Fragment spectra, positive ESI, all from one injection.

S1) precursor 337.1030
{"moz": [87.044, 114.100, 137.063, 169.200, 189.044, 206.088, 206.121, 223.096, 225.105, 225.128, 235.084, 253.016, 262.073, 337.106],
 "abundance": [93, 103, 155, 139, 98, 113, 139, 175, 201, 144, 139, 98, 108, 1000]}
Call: Best ion formula, uncertain: C18H18NaO5+. Another ion of the same compound would help confirm this. RT = 1.4 min

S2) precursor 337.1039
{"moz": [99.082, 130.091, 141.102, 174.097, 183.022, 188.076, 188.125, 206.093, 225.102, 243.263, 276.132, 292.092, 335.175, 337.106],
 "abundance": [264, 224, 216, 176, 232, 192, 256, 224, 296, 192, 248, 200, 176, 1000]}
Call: Best ion formula, uncertain: C18H18NaO5+. Another ion of the same compound would help confirm this. Some main peaks are unassigned, so the spectrum may be mixed. RT = 1.4 min

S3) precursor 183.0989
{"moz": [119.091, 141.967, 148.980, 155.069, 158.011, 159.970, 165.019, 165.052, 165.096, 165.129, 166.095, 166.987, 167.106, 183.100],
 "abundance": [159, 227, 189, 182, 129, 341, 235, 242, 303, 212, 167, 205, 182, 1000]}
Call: Losses from the precursor: C2H4 to 155.069. Best ion formula, uncertain: C8H16NaO3+. This scan alone may not settle the call. RT = 1.6 min

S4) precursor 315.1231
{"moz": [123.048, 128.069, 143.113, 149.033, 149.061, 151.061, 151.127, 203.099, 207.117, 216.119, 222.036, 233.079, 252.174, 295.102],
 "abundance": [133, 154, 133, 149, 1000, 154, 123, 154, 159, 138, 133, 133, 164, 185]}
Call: Best ion formula, uncertain: C18H19O5+. This scan alone may not settle the call. Some main peaks are unassigned, so the spectrum may be mixed. RT = 1.7 min

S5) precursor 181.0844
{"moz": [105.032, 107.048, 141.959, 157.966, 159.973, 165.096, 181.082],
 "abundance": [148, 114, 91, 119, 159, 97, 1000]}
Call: Best ion formula, uncertain: C8H14NaO3+. Another ion of the same compound would help confirm this. RT = 1.7 min

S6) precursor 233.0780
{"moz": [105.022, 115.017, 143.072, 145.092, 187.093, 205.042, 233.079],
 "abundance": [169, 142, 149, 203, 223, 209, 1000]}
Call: Best ion formula, uncertain: C11H14NaO4+. Another ion of the same compound would help confirm this. RT = 1.8 min

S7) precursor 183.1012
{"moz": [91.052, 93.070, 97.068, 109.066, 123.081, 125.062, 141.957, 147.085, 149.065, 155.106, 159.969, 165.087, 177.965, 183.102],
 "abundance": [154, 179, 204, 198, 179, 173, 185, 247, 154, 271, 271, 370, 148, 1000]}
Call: Losses from the precursor: CO to 155.106, C2H4O2 to 123.081. Fragments: 155.106 C9H15O2+, 123.081 C8H11O+, 109.066 C7H9O+, 93.070 C7H9+, 91.052 C7H7+. Best ion formula, uncertain: C10H15O3+. RT = 1.9 min

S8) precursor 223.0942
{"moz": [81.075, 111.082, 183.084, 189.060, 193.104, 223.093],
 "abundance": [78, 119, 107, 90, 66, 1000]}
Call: Best ion formula, uncertain: C10H16NaO4+. Another ion of the same compound would help confirm this. RT = 1.9 min

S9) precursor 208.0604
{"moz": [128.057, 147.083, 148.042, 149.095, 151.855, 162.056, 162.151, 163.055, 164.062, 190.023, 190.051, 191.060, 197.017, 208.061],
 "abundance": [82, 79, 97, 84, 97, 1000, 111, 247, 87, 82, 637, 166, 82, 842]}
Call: Losses from the precursor: H2O to 190.051, CH2O2 to 162.056. C10H10NO4+; most likely C10H9NO4 as [M+H]+. No structure assigned. Confidence 0.78. RT = 1.9 min

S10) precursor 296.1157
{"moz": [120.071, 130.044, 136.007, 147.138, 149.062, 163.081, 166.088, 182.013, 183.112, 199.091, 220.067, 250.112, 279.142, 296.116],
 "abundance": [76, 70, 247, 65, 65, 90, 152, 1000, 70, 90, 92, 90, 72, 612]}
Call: C11H22NO6S+; most likely C11H21NO6S as [M+H]+. No structure assigned. Class: Carboxylic acids and derivatives. This scan alone may not settle the call. Confidence 0.83. RT = 2.0 min.
Possible structures for C11H21NO6S [M+H]+ (probability): CCCCCC(=O)CC(NCCS(=O)(=O)O)C(=O)O (in silico): 0.15 | other: 0.85

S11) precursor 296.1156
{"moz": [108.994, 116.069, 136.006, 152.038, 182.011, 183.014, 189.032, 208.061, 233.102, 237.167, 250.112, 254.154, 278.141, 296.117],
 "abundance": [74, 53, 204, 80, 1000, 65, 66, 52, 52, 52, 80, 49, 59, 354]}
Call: C11H22NO6S+; most likely C11H21NO6S as [M+H]+. No structure assigned. Class: Carboxylic acids and derivatives. This scan alone may not settle the call. Confidence 0.83. RT = 2.0 min.
Possible structures for C11H21NO6S [M+H]+ (probability): CCCCCC(=O)CC(NCCS(=O)(=O)O)C(=O)O (in silico): 0.15 | other: 0.85

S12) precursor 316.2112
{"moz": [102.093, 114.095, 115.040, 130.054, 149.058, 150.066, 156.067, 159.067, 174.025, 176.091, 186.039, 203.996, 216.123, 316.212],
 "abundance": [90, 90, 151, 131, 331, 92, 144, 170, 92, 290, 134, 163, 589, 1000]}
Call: C16H30NO5+; most likely C16H29NO5 as [M+H]+. No structure assigned. This scan alone may not settle the call. Confidence 0.75. RT = 2.0 min.
Possible structures for C16H29NO5 [M+H]+ (probability): COC(=O)CCC(=O)OCCN1C(C)(C)CC(O)CC1(C)C: 0.27 | C=C(CC(=O)OC)OOCCN1C(C)(C)CC(O)CC1(C)C: 0.11 | COC(=O)CCC(=O)OCCN1C(C)(C)CCC(O)C1(C)C: 0.04 | other: 0.58

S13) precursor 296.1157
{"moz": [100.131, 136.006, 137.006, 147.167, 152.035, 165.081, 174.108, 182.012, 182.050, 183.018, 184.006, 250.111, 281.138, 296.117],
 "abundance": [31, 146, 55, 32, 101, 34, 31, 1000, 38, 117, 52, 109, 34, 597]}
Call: Losses from the precursor: CH2O2 to 250.111. Peaks explained: 182.012 C4H8NO5S+, 136.006 C3H6NO3S+. C11H22NO6S+; most likely C11H21NO6S as [M+H]+. No structure assigned. Class: Carboxylic acids and derivatives. Confidence 0.82. RT = 2.0 min.
Possible structures for C11H21NO6S [M+H]+ (probability): CCCCCC(=O)CC(NCCS(=O)(=O)O)C(=O)O (in silico): 0.19 | other: 0.81

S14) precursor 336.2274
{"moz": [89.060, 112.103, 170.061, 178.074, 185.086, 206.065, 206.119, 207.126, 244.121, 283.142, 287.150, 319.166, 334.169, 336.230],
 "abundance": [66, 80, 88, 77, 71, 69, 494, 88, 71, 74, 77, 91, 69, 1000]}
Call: By mass alone: 89.060 C4H9O2+. Tentative formulas, best first: C18H30N3O3+, score 0.63. If right, neutral C18H29N3O3, [M+H]+. RT = 2.0 min

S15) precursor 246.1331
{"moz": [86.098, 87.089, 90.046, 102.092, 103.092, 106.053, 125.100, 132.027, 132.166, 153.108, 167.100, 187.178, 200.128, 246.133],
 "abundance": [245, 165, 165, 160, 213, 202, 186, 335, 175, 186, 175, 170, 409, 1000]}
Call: Losses from the precursor: CH2O2 to 200.128. Best ion formula, uncertain: C11H20NO5+. This scan alone may not settle the call. RT = 2.0 min

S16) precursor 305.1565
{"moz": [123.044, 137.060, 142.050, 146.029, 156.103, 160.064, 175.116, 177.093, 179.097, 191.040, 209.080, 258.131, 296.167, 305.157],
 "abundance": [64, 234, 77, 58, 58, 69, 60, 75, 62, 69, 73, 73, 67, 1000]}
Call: Best ion formula, uncertain: C12H26NaO7+. Another ion of the same compound would help confirm this. RT = 2.1 min

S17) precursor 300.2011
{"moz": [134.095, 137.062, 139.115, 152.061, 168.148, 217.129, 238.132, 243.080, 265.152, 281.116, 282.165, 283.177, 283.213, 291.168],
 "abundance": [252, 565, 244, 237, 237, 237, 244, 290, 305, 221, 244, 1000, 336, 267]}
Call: Losses from the precursor: NH3 to 283.177. Ion formula C12H30NO7+; adduct and structure open. This scan alone may not settle the call. Some main peaks are unassigned, so the spectrum may be mixed. RT = 2.1 min

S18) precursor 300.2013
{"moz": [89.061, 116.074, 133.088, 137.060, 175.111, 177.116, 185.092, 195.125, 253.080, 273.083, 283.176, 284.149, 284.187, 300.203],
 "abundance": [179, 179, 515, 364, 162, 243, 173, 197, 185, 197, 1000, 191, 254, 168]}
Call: Losses from the precursor: NH3 to 283.176. Ion formula C12H30NO7+; adduct and structure open. This scan alone may not settle the call. RT = 2.1 min

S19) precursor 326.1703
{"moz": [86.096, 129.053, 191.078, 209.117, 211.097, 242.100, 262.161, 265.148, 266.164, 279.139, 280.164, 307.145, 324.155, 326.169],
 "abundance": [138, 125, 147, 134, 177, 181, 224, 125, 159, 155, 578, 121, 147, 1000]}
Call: Losses from the precursor: CH2O2 to 280.164. Best ion formula, uncertain: C15H24N3O5+. This scan alone may not settle the call. RT = 2.1 min

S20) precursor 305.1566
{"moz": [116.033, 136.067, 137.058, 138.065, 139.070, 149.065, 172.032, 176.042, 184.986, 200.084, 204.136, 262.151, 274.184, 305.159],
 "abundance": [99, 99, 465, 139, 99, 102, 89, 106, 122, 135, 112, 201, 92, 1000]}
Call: Best ion formula, uncertain: C12H26NaO7+. Another ion of the same compound would help confirm this. RT = 2.1 min

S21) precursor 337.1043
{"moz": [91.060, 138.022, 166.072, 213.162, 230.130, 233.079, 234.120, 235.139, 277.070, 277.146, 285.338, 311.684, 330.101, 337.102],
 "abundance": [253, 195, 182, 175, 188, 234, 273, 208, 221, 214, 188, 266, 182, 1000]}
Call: Best ion formula, uncertain: C18H18NaO5+. Another ion of the same compound would help confirm this. Some main peaks are unassigned, so the spectrum may be mixed. RT = 2.2 min

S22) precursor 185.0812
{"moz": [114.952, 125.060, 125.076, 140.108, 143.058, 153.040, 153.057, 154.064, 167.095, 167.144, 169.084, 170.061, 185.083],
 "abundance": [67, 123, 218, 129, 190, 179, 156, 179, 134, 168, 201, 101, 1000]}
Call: Losses from the precursor: C2H4O2 to 125.060. Ion formula C9H13O4+; adduct and structure open. This scan alone may not settle the call. RT = 2.2 min

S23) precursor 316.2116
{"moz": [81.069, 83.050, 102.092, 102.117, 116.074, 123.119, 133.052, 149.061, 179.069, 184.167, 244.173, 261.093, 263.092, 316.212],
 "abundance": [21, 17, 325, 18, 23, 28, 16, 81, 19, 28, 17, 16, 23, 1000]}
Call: C16H30NO5+; most likely C16H29NO5 as [M+H]+. No structure assigned. This scan alone may not settle the call. Confidence 0.83. RT = 2.2 min.
Possible structures for C16H29NO5 [M+H]+ (probability): COC(=O)CCC(=O)OCCN1C(C)(C)CC(O)CC1(C)C: 0.09 | CC1(C)CC(OC(=O)CCCC(=O)O)CC(C)(C)N1CCO (in silico): 0.03 | other: 0.88

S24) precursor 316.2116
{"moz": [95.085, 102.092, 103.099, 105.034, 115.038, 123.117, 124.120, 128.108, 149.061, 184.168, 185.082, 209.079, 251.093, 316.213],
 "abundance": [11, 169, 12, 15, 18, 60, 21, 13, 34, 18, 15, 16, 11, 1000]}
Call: Losses from the precursor: C5H8O4 to 184.168. C16H30NO5+; most likely C16H29NO5 as [M+H]+. No structure assigned. This scan alone may not settle the call. Confidence 0.85. RT = 2.2 min.
Possible structures for C16H29NO5 [M+H]+ (probability): COC(=O)CCC(=O)OCCN1C(C)(C)CC(O)CC1(C)C: 0.09 | CC1(C)CC(OC(=O)CCCC(=O)O)CC(C)(C)N1CCO (in silico): 0.03 | other: 0.88

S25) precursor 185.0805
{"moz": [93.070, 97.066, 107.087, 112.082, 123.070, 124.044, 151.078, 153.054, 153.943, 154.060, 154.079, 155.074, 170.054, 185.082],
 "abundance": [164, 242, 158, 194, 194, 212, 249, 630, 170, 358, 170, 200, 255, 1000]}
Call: Losses from the precursor: CH4O to 153.054. Fragments: 153.054 C8H9O3+, 97.066 C6H9O+, 93.070 C7H9+. C9H13O4+; most likely C9H12O4 as [M+H]+. No structure assigned. RT = 2.3 min

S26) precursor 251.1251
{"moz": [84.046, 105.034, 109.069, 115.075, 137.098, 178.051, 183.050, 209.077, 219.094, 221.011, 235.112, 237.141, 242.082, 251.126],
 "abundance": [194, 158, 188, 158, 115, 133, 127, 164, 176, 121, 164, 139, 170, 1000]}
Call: Losses from the precursor: C3H6 to 209.077. Best ion formula, uncertain: C12H20NaO4+. This scan alone may not settle the call. RT = 2.3 min

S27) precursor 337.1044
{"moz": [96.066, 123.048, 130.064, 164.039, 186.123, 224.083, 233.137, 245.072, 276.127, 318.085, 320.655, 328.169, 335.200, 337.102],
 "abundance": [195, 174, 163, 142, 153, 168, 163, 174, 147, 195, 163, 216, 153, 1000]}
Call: Best ion formula, uncertain: C18H18NaO5+. Another ion of the same compound would help confirm this. RT = 2.3 min

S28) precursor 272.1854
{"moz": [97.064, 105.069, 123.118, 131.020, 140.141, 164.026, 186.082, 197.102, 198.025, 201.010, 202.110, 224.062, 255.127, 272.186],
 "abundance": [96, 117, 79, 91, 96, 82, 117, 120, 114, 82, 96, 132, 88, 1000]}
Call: Losses from the precursor: C5H8O4 to 140.141. By mass alone: 123.118 C9H15+. RT = 2.3 min

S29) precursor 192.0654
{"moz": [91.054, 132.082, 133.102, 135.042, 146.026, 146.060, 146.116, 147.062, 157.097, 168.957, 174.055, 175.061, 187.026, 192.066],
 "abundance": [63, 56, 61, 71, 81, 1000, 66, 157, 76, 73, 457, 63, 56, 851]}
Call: Losses from the precursor: H2O to 174.055, CH2O2 to 146.060. C10H10NO3+; most likely C10H9NO3 as [M+H]+. No structure assigned. This scan alone may not settle the call. Confidence 0.84. RT = 2.4 min.
Possible structures for C10H9NO3 [M+H]+ (probability): (2-oxo-2,3-dihydro-1H-indol-3-yl)acetic acid, O=C(O)CC1C(O)=Nc2ccccc21: 0.14 | 3-oxo-2,4-dihydro-1H-quinoline-4-carboxylic acid, O=C(O)C1C(=O)CNc2ccccc21: 0.04 | other: 0.82

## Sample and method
Organism listed for the study: Homo sapiens
MS platform: maXis
Study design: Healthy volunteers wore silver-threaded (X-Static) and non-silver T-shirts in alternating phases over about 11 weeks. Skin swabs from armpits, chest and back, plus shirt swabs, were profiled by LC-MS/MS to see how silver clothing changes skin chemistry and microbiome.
Run details: material: shirt swab; time: Week 11; method: reverse phase C18, positive ESI, Maxis Impact II
Study: Lululemon clothes study
